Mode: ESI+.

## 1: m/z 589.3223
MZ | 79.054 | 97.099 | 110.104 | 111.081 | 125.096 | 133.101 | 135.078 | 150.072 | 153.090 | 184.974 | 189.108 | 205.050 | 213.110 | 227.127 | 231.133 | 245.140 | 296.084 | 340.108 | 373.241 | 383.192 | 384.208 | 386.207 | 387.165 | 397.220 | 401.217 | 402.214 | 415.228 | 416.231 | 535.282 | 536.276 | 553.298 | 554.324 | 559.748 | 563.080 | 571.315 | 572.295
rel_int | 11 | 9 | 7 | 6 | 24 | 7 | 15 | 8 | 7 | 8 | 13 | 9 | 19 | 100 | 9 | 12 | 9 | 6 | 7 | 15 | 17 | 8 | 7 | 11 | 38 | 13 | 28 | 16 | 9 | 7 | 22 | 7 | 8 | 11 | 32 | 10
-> Neutral losses: NH3 to 572.295, 2 H2O to 553.298. Tentative formulas, best first: C30H45N4O8+ (score 0.52, explains 89%). Top candidate: [M+H]+ of C30H44N4O8. Assuming C30H45N4O8+: fragments: 572.295 C30H42N3O8+, 571.315 C30H43N4O7+, 553.298 C30H41N4O6+, 536.276 C30H38N3O6+, 415.228 C28H31O3+, 387.165 C19H23N4O5+, 386.207 C21H28N3O4+, 383.192 C17H27N4O6+, 245.140 C13H17N4O+, 231.133 C10H19N2O4+, 227.127 C12H19O4+, 133.101 C10H13+, 125.096 C8H13O+, 111.081 C7H11O+, 79.054 C6H7+. Elutes at 209 s.

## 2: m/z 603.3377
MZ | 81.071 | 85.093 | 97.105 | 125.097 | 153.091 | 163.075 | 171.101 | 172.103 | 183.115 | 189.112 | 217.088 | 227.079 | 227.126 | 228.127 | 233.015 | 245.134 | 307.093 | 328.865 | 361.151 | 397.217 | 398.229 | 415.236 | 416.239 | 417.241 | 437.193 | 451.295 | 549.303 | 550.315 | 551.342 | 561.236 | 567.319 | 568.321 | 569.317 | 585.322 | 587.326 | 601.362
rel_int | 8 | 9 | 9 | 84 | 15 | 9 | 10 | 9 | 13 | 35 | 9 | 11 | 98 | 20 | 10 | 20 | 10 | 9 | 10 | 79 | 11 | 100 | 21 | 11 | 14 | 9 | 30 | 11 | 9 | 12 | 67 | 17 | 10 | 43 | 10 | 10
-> Neutral losses: 3 H2O to 549.303. Elutes at 217 s.

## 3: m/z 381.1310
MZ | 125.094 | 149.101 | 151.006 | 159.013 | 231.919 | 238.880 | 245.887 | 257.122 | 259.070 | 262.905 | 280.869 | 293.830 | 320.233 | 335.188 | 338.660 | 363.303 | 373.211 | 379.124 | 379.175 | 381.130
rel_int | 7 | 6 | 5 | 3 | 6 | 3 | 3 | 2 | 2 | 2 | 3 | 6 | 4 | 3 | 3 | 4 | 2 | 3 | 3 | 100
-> Ion formula probably C20H22NaO6+. Another ion of the same compound would help confirm this. Elutes at 231 s.

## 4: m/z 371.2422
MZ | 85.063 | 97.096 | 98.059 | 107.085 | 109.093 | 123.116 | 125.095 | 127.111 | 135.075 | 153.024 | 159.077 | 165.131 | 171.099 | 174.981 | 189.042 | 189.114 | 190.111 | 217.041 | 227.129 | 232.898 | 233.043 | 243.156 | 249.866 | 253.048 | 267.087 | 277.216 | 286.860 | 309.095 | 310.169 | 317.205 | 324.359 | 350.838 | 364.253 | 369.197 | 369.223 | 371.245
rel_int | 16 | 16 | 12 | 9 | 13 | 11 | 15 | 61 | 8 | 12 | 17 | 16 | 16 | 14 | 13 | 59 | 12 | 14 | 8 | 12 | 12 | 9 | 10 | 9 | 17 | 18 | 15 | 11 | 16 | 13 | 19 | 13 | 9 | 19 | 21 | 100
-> Unassigned. Elutes at 234 s.

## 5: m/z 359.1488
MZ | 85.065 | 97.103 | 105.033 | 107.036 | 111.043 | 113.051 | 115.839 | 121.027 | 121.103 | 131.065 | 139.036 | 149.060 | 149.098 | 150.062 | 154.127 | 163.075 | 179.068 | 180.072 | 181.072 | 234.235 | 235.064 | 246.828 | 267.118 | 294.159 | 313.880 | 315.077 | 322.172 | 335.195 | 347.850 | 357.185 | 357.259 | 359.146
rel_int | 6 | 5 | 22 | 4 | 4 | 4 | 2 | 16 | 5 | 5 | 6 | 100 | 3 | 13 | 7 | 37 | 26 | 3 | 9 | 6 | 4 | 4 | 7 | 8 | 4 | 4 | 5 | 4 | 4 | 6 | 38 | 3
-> Ion formula probably C20H23O6+. A better scan would help confirm this. Estimated probability 0.83. Elutes at 234 s.
Peaks:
359.146 precursor
163.075 C10H11O2+
149.060 C9H9O2+
111.043 C6H7O2+
105.033 C7H5O+
85.065 C5H9O+

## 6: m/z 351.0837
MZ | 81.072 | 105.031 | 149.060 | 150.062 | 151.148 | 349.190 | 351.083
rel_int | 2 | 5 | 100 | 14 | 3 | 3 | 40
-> Ion formula probably C18H16NaO6+. A better scan would help confirm this. Estimated probability 0.82. Elutes at 243 s.
Peaks:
351.083 precursor
149.060 C9H9O2+
105.031 C5H6NaO+

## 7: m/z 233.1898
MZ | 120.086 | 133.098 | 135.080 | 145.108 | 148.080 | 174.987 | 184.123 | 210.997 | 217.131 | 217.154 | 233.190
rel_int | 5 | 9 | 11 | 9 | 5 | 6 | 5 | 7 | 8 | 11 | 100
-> Ion formula probably C16H25O+. Elutes at 245 s.

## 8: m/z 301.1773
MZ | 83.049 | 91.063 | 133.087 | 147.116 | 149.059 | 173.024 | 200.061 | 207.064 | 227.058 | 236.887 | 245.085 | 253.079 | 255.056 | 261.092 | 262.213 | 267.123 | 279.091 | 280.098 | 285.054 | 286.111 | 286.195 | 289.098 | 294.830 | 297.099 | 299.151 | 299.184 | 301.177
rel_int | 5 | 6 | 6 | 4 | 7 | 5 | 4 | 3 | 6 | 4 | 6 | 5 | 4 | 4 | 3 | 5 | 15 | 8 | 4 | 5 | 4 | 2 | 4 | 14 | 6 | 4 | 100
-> Ion formula probably C17H26NaO3+. Another ion of the same compound would help confirm this. Elutes at 249 s.

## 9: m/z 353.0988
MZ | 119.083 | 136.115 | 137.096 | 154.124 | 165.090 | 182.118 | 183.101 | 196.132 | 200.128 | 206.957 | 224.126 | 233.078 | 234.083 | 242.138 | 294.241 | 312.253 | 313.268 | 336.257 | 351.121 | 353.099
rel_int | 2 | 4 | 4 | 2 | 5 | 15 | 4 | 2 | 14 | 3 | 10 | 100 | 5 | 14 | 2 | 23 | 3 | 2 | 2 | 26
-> Likely formula C18H18O6 ([M+Na]+, ion C18H18NaO6+). A better scan would help confirm this. Estimated probability 0.84. Elutes at 253 s.
Ranked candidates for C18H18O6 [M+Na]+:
O=C(OCCOCCOC(=O)c1ccccc1O)c1ccccc1 (in silico) 18%
not listed 82%
Peaks:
353.099 precursor
233.078 C11H14NaO4+

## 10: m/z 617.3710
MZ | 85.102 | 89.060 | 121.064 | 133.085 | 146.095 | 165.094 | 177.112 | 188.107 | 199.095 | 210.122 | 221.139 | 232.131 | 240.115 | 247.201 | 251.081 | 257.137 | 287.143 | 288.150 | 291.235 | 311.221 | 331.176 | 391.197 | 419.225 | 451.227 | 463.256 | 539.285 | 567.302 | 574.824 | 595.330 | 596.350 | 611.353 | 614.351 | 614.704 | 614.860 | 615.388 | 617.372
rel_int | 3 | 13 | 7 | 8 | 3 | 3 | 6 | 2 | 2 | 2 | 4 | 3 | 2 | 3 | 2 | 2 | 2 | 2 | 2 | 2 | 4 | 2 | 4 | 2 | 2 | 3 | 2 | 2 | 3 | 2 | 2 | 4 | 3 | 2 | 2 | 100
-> Not annotated. Elutes at 256 s.

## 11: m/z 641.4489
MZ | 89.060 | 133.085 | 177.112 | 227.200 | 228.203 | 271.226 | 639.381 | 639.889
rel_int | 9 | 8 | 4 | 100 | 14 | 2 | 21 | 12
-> Tentatively CCCCCCCCCCCC(=O)OCCOCCOCCOCCOCCOCCOCCOCCOCCOCCO or a related isomer (C32H64O12, [M+H]+). Class: Fatty Acyls. Estimated probability 0.52. Elutes at 258 s.
Ranked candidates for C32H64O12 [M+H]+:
CCCCCCCCCCCC(=O)OCCOCCOCCOCCOCCOCCOCCOCCOCCOCCO 45%
not listed 55%
Peaks:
227.200 C14H27O2+
133.085 C6H13O3+
89.060 C4H9O2+

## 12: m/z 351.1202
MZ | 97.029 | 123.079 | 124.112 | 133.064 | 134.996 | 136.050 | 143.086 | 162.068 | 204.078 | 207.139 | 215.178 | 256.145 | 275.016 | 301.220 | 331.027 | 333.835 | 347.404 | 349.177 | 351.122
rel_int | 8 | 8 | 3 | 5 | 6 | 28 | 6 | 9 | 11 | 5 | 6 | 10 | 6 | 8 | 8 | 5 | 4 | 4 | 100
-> No confident match or formula. Elutes at 259 s.

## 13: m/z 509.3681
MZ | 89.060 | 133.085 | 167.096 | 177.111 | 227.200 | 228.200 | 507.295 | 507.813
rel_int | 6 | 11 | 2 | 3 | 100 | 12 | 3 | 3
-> Ion formula probably C26H53O9+. Estimated probability 0.74. Elutes at 265 s.
Peaks:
227.200 C14H27O2+
133.085 C6H13O3+
89.060 C4H9O2+

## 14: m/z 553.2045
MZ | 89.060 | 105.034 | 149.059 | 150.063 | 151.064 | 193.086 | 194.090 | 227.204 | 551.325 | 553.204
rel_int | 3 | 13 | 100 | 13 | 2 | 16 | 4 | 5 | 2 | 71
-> [M+Na]+ of C28H34O10; best candidate, uncertain: bis[2-(2-benzoyloxyethoxy)ethyl] hexanedioate, O=C(CCCCC(=O)OCCOCCOC(=O)c1ccccc1)OCCOCCOC(=O)c1ccccc1. Estimated probability 0.52. Elutes at 265 s.
Ranked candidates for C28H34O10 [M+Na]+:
bis[2-(2-benzoyloxyethoxy)ethyl] hexanedioate, O=C(CCCCC(=O)OCCOCCOC(=O)c1ccccc1)OCCOCCOC(=O)c1ccccc1 52%
not listed 48%
Peaks:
553.204 precursor
193.086 C11H13O3+
149.059 C9H9O2+
105.034 C7H5O+

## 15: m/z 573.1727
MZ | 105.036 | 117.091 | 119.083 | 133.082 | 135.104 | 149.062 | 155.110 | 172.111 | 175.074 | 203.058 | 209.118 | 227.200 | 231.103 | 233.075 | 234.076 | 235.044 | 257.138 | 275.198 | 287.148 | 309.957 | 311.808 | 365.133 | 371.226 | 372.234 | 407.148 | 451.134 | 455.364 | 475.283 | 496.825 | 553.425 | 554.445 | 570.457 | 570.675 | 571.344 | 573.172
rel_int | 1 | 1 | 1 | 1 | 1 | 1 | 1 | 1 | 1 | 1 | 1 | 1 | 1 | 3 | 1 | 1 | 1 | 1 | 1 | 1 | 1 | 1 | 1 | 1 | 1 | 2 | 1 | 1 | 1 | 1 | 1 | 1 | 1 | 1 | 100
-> Composition C30H30NaO10+; not identified further. Another ion of the same compound would help confirm this. Elutes at 267 s.

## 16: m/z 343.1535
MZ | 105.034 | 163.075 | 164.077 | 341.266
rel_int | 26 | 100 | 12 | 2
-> [M+H]+ of C20H22O5; best candidate, uncertain: Di(propylene glycol) dibenzoate, CC(COCC(C)OC(=O)c1ccccc1)OC(=O)c1ccccc1. Class: Benzene and substituted derivatives. Estimated probability 0.61. Elutes at 269 s.
Ranked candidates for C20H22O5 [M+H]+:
Di(propylene glycol) dibenzoate, CC(COCC(C)OC(=O)c1ccccc1)OC(=O)c1ccccc1 61%
2-(2-benzoyloxypropoxy)propyl benzoate, CC(COC(=O)c1ccccc1)OCC(C)OC(=O)c1ccccc1 11%
3-(3-benzoyloxypropoxy)propyl benzoate, O=C(OCCCOCCCOC(=O)c1ccccc1)c1ccccc1 10%
2-(1-benzoyloxypropan-2-yloxy)propyl benzoate, CC(COC(=O)c1ccccc1)OC(C)COC(=O)c1ccccc1 9%
not listed 9%
Peaks:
163.075 C10H11O2+
105.034 C7H5O+

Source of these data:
Organism or sample type: Homo sapiens
Acquired on: maXis
Preparation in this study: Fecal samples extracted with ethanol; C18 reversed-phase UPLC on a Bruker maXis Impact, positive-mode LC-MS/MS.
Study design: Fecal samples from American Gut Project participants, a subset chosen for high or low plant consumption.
Sample metadata: material: feces; extract: ethanol; method: C18 RP-UPLC, Bruker maXis Impact, positive mode
Data set: AGP high/low plant consumption subset
